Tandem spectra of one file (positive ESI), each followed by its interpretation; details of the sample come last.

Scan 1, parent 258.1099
m/z 72.0067 | height 53 | ion C2H2NO2+; m/z 77.9884 | height 59; m/z 104.1066 | height 999 | ion C5H14NO+; m/z 110.0049 | height 164; m/z 112.1107 | height 59 | ion C7H14N+
m/z 128.8971 | height 52; m/z 128.9832 | height 50; m/z 131.8391 | height 58; m/z 197.0340 | height 142; m/z 198.1874 | height 60
What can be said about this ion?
Best ion formula, uncertain: C8H21NO6P+. Likely class: Glycerophospholipids. Estimated probability 0.72. RT = 1076 s

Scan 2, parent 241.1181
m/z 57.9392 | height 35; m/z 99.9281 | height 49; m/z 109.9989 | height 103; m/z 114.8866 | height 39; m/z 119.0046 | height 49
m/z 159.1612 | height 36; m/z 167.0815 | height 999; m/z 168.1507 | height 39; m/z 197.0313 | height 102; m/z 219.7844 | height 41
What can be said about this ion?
Tentative formulas, best first: C11H17N2O4+, score 0.16. RT = 432 s

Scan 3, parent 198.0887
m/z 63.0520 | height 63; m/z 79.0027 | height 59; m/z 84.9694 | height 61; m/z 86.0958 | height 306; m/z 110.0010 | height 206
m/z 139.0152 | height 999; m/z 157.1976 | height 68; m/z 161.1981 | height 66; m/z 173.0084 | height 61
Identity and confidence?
Losses from the precursor: C3H9N to 139.0152. Low-mass fragments fit 86.0958 C5H12N+. Tentative formulas, best first: C6H17NO4P+, score 0.25. RT = 632 s

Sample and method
Organism: Schizosaccharomyces pombe
Instrument: LTQ Orbitrap Classic (Thermo Scientific)
Material: cell extract
Data set: MetaboLights MTBLS316 - GNPS Specific biomarkers for stochastic division patterns and starvation-induced quiescence under limited glucose levels in fission yeast
